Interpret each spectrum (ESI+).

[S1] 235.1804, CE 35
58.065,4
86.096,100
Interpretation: Ion C14H23N2O+, likely [M+H]+ of C14H22N2O; structure open. RT = 9.0 min.
Peak assignments: 86.096 C5H12N+ | 58.065 C3H8N+

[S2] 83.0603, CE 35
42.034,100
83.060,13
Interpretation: Composition C4H7N2+; not identified further. RT = 8.9 min.
Peak assignments: 83.060 C4H7N2+ precursor | 42.034 C2H4N+ loss of C2H3N

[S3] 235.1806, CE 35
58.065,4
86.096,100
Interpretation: Ion C14H23N2O+, likely [M+H]+ of C14H22N2O; structure open. RT = 8.8 min.
Peak assignments: 86.096 C5H12N+ | 58.065 C3H8N+

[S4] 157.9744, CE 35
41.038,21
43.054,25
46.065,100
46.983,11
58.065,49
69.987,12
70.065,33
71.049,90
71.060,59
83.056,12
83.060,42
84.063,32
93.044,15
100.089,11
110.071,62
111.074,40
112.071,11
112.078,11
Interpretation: No confident match or formula. The spectrum may be mixed. RT = 9.0 min

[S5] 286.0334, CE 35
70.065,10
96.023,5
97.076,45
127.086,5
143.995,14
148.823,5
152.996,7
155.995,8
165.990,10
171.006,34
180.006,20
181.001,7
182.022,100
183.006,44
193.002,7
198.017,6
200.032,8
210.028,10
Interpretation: Low-mass fragments fit 70.065 C4H8N+. RT = 9.0 min

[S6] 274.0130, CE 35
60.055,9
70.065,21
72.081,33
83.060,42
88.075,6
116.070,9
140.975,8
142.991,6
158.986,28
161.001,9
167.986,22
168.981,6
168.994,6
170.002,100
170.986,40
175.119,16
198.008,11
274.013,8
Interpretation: Low-mass fragments fit 83.060 C4H7N2+, 72.081 C4H10N+, 70.065 C4H8N+. Commonly read as 70.065 (proline immonium), though other structures fit. RT = 9.0 min

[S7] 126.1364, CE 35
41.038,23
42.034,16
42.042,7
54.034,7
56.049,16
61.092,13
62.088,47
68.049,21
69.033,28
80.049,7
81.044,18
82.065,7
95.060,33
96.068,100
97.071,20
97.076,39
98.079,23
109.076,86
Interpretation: No confident match or formula. RT = 8.9 min

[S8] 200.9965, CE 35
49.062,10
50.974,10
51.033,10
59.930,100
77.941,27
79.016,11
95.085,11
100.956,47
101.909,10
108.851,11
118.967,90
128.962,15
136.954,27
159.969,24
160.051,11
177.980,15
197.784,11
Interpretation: Likely inorganic or metal-containing ion. RT = 9.0 min

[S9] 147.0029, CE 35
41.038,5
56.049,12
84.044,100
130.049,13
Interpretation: Unassigned. The spectrum may be mixed. RT = 8.8 min

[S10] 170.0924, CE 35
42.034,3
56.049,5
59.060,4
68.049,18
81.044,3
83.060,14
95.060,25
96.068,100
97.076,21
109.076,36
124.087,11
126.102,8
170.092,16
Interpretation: Likely 3-methylhistidine, Cn1cncc1CC(N)C(=O)O (C7H11N3O2, [M+H]+). Class: Carboxylic acids and derivatives. RT = 9.0 min.
Peak assignments: 170.092 C7H12N3O2+ precursor | 126.102 C6H12N3+ loss of CO2 | 124.087 C6H10N3+ loss of CH2O2 | 109.076 C6H9N2+ loss of CH3NO2 | 97.076 C5H9N2+ (*Cc1cncn1C) | 95.060 C5H7N2+ (*Cc1cncn1C) | 83.060 C4H7N2+ (*c1cncn1C) | 68.049 C4H6N+ | 59.060 C2H7N2+ | 56.049 C3H6N+
Structure candidates for C7H11N3O2 [M+H]+, most likely first: 3-methylhistidine, Cn1cncc1CC(N)C(=O)O: 74% | 1-Methyl-L-histidine, Cn1cnc(CC(N)C(=O)O)c1: 5% | something else: 21%

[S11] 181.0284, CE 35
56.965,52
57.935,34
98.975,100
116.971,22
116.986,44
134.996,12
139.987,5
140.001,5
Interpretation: Likely inorganic or metal-containing ion. RT = 9.0 min

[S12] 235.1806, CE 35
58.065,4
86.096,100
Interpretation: Ion C14H23N2O+, likely [M+H]+ of C14H22N2O; structure open. RT = 8.9 min.
Peak assignments: 86.096 C5H12N+

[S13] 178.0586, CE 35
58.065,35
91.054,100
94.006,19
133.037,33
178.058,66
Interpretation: Composition C6H9N3NaO2+; not identified further. This scan alone may not settle the call. RT = 9.0 min

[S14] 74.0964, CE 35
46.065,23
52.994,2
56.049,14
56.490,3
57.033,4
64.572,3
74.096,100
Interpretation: Composition C4H12N+; not identified further. RT = 8.9 min

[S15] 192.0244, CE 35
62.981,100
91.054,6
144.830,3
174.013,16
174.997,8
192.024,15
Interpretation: Mass differences fit H2O to 174.013, C5H7NO3 to 62.981. RT = 8.9 min

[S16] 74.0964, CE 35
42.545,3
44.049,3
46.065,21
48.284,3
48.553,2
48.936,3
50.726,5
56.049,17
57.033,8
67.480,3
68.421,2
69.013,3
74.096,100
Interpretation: Composition C4H12N+; not identified further. RT = 8.9 min

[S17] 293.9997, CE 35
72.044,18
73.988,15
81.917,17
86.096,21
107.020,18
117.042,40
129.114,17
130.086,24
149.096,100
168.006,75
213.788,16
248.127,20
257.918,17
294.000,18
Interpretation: Low-mass fragments fit 86.096 C5H12N+, 72.044 C3H6NO+. Commonly read as 86.096 (leucine or isoleucine immonium), though other structures fit. RT = 9.0 min

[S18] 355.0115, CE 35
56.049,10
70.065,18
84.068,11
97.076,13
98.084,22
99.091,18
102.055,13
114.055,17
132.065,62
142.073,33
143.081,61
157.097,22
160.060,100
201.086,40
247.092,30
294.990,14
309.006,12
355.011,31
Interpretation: Mass differences fit CH2O2 to 309.006, C2H4O2 to 294.990. Low-mass fragments fit 143.081 C6H11N2O2+, 132.065 C5H10NO3+, 114.055 C5H8NO2+, 102.055 C4H8NO2+, 99.091 C5H11N2+, 97.076 C5H9N2+, 70.065 C4H8N+, 56.049 C3H6N+. Commonly read as 70.065 (proline immonium), though other structures fit. RT = 9.0 min

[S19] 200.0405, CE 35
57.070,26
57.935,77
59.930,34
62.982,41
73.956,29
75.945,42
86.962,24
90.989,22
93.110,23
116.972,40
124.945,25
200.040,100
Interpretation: Likely inorganic or metal-containing ion. RT = 9.0 min

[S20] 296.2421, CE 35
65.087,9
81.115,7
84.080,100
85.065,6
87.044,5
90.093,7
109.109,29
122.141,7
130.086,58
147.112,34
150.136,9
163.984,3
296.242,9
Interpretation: Low-mass fragments fit 85.065 C5H9O+, 84.080 C5H10N+. Commonly read as 84.080 (lysine or pipecolate immonium), though other structures fit. RT = 8.8 min

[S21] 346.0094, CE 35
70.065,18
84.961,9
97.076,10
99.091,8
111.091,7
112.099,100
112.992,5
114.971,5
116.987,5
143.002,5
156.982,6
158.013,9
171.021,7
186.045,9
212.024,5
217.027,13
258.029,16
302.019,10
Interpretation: Likely metal adduct ion. RT = 9.0 min

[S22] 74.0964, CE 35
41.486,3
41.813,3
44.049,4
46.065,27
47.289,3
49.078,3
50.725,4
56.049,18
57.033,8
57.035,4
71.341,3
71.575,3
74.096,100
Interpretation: Composition C4H12N+; not identified further. RT = 9.0 min

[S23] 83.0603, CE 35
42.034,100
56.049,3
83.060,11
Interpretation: Composition C4H7N2+; not identified further. RT = 9.0 min.
Peak assignments: 83.060 C4H7N2+ precursor | 42.034 C2H4N+ loss of C2H3N

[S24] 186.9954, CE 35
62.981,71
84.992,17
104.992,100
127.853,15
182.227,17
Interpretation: Likely salt cluster ion: C4H6O4Na3+. This scan alone may not settle the call. RT = 8.8 min

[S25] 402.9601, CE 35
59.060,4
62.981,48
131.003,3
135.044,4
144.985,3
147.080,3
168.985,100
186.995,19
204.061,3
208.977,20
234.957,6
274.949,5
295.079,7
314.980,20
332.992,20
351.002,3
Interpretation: Likely inorganic or metal-containing ion. RT = 8.8 min

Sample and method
Species: Homo sapiens
Mass spectrometer: Thermo Orbitrap Fusion Lumos Tribrid
Sample metadata: material: bone marrow serum; treatment: CD19 CAR T cell therapy; time: day 28 after CAR T infusion; clinical group: leukemia, long-term responder to CD19 CAR T therapy; method: HILIC positive; outcome: Long-term responders
Study: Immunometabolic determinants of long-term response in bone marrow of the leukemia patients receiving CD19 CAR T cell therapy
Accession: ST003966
